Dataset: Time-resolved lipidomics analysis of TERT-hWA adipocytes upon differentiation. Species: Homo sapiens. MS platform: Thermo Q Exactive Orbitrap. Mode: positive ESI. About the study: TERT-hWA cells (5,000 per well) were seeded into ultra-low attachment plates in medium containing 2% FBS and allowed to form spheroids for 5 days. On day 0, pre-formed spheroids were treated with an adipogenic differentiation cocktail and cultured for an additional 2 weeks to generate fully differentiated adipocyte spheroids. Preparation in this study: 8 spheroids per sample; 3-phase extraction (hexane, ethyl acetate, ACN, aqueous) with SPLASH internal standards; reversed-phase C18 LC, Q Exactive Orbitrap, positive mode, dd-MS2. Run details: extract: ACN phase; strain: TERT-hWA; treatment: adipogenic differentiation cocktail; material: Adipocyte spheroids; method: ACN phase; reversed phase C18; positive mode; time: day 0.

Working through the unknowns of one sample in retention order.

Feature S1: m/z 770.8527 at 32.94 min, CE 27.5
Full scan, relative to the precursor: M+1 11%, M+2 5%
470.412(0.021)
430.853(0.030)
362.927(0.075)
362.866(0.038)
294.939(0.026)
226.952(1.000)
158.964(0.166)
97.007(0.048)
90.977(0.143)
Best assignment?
Reads as salt cluster ion (C11H11O22Na12+). This scan alone may not settle the call.

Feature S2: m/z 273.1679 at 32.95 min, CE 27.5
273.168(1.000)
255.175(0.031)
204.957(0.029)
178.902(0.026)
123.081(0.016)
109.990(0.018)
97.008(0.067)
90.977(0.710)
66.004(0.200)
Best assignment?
Composition C12H26NaO5+; not identified further. This ion alone may not settle the call. The spectrum may be mixed.

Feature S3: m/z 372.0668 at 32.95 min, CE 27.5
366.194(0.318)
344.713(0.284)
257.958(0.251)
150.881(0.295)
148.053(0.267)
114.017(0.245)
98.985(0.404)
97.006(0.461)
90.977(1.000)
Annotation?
Likely inorganic or metal-containing ion. This scan alone may not settle the call. The spectrum may be mixed.

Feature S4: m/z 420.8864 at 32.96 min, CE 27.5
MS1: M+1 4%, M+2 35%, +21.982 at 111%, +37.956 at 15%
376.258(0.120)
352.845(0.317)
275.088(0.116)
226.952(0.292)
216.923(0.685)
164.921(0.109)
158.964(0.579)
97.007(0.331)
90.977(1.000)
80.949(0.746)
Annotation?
Likely inorganic or metal-containing ion.

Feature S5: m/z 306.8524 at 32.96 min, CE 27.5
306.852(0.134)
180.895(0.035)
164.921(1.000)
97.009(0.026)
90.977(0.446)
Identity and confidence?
Likely inorganic or metal-containing ion. The spectrum may be mixed.

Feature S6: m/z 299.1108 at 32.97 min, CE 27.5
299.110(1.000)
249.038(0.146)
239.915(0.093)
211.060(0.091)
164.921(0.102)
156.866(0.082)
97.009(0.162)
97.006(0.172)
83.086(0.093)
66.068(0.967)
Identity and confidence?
Ion formula probably C12H20NaO7+. This scan alone may not settle the call. The spectrum may be mixed.

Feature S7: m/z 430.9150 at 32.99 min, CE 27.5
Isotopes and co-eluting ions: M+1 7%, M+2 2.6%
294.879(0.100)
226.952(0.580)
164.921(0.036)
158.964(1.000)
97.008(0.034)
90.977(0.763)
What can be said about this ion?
Reads as salt cluster ion (C6H6O12Na7+).

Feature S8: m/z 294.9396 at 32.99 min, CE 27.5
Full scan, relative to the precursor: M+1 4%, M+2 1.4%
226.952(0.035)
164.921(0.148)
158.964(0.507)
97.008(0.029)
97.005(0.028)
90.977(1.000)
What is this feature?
Likely inorganic or metal-containing ion.

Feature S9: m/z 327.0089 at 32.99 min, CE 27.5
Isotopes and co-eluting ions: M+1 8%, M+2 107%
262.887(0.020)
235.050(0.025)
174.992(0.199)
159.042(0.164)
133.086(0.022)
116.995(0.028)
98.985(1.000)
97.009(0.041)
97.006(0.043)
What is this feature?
Ion formula probably C9H19Cl3O4P+.

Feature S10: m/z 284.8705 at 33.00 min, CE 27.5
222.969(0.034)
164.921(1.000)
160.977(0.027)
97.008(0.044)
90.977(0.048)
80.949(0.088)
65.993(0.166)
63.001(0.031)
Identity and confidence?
Likely inorganic or metal-containing ion. The spectrum may be mixed.

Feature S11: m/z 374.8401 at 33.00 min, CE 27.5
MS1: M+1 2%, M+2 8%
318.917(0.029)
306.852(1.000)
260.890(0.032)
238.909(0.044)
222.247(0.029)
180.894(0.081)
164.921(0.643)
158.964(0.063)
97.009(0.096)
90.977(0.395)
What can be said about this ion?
Likely inorganic or metal-containing ion.

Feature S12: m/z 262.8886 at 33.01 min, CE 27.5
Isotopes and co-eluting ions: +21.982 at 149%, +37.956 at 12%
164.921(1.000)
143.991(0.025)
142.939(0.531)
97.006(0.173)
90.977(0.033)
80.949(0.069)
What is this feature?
Likely inorganic or metal-containing ion.

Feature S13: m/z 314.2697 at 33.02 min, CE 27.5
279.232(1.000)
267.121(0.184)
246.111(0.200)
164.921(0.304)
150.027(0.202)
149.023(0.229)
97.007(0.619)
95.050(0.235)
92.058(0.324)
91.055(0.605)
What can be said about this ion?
Tentatively the lipid FA 18:2;O (C18H32O3, [M+NH4]+). Much of the strong signal is not assigned to this ion. The spectrum may be mixed.

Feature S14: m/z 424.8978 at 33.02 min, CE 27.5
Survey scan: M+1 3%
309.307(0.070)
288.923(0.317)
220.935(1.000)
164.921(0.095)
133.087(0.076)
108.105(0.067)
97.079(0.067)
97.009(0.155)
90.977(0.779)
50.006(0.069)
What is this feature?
Likely inorganic or metal-containing ion. This scan alone may not settle the call.

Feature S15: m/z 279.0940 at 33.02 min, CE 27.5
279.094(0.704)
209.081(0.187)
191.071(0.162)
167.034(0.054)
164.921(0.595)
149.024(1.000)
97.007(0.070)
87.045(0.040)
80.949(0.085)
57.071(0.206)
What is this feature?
Ion formula probably C18H16OP+. The call may need more than this one scan. Much of the strong signal is not assigned to this ion. The spectrum may be mixed.

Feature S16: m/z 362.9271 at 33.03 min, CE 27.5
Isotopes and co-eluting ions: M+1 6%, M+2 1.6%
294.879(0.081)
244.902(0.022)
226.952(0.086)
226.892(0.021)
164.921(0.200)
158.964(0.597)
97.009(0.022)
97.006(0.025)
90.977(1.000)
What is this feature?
Likely inorganic or metal-containing ion.

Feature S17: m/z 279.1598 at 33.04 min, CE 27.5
279.158(0.050) C16H23O4+ (precursor)
209.081(0.184) C11H13O4+ loss of C5H10
191.071(0.158) C11H11O3+ loss of C5H12O
164.921(0.606)
149.024(1.000) C8H5O3+ loss of C8H18O
97.006(0.050)
80.949(0.093)
65.944(0.210)
65.942(0.069)
57.071(0.213) C4H9+
Identity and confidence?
Composition C16H23O4+; not identified further. This scan alone may not settle the call. The spectrum may be mixed.
Candidates for C16H22O4 [M+H]+, with the chance of each: Diisobutyl phthalate, CC(C)COC(=O)c1ccccc1C(=O)OCC(C)C (0.18); O=C1CCC2(CC1)OOC1(O2)C2CC3CC(C2)CC1C3 (0.04); none of these (0.78)

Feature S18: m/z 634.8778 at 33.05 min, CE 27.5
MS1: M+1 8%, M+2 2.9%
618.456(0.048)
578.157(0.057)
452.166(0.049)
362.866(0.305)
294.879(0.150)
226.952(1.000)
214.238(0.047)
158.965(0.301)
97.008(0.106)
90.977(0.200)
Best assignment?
Likely inorganic or metal-containing ion.

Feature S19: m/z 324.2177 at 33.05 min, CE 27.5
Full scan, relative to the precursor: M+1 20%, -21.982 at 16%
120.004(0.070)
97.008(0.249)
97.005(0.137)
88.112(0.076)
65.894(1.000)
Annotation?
Composition C18H30NO4+; not identified further. This scan alone may not settle the call. Much of the strong signal is not assigned to this ion.

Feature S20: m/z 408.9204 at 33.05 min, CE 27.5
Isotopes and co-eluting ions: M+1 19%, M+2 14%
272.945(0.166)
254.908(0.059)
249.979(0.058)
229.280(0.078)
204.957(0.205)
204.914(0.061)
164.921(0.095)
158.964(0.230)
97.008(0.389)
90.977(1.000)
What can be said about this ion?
Likely inorganic or metal-containing ion.

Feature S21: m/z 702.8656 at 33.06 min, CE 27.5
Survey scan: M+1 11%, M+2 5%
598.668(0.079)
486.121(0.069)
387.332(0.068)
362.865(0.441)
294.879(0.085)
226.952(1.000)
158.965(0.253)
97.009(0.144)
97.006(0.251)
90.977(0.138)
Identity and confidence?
Reads as salt cluster ion (C10O10F15Na6+).

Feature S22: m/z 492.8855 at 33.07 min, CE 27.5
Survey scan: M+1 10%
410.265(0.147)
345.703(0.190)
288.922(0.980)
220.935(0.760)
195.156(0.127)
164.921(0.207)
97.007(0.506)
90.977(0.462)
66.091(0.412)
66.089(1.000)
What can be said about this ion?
Likely inorganic or metal-containing ion.

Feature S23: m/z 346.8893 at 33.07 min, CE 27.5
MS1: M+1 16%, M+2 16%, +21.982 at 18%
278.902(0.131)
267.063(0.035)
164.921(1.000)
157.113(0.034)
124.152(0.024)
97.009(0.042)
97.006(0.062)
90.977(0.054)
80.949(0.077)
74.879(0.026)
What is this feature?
Likely inorganic or metal-containing ion.

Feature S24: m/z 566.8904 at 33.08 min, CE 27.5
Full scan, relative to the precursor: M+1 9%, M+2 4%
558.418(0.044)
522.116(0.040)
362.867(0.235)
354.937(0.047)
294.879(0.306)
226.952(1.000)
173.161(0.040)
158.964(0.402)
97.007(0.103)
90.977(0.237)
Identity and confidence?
Likely inorganic or metal-containing ion.

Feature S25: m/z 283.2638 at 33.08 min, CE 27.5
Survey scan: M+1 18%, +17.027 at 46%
283.264(1.000) C18H35O2+ (precursor)
135.117(0.237) C10H15+ loss of C8H20O2
109.102(0.335) C8H13+ loss of C10H22O2
97.102(0.269) C7H13+ loss of C11H22O2
95.086(0.500) C7H11+ loss of C11H24O2
89.060(0.262)
83.086(0.237) C6H11+
81.071(0.335) C6H9+
69.071(0.311) C5H9+
66.050(0.689)
Annotation?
Ion C18H35O2+, likely [M+H]+ of C18H34O2; structure open.

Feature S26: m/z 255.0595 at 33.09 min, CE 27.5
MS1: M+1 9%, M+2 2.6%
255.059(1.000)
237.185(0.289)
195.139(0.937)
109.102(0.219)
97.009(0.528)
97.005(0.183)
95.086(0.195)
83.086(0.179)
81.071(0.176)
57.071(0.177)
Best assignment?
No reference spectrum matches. Formula: undetermined.

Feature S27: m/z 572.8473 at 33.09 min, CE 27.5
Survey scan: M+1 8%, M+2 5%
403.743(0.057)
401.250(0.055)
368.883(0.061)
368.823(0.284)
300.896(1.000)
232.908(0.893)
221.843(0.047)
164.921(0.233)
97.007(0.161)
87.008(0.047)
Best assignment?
Likely inorganic or metal-containing ion.

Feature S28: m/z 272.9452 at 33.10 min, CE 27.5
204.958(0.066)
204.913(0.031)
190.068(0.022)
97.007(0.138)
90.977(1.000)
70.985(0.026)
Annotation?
Likely inorganic or metal-containing ion. This scan alone may not settle the call. The spectrum may be mixed.

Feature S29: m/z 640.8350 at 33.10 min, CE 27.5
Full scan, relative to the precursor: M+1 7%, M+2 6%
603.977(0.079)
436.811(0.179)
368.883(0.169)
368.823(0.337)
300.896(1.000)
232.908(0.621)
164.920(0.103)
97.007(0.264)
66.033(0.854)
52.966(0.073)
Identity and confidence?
Likely inorganic or metal-containing ion.

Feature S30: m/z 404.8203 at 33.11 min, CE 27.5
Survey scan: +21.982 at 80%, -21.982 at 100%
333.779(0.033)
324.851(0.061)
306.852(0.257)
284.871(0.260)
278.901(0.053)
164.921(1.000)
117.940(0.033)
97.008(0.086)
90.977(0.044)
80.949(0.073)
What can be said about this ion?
Likely inorganic or metal-containing ion.
